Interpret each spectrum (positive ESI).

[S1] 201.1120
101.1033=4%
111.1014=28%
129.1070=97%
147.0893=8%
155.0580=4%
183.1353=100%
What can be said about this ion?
Best ion formula, uncertain: C10H17O4+. A better scan would help confirm this. Much of the strong signal is not assigned to this ion. It comes off at 7.6 min.

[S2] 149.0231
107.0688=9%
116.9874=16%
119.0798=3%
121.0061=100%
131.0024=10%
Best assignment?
Best ion formula, uncertain: C8H5O3+. A better scan would help confirm this. Much of the strong signal is not assigned to this ion. It comes off at 7.6 min.

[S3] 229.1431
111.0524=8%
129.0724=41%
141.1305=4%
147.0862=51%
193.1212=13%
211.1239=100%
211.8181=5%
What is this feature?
Composition C12H21O4+; not identified further. A better scan would help confirm this. Much of the strong signal is not assigned to this ion. It comes off at 7.7 min.

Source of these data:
Organism or sample type: Homo sapiens
MS platform: LTQ Orbitrap Velos (Thermo Scientific)
Run details: material: maternal plasma
Title: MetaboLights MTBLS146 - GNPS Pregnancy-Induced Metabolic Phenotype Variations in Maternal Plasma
Tags: Homo sapiens
Accession: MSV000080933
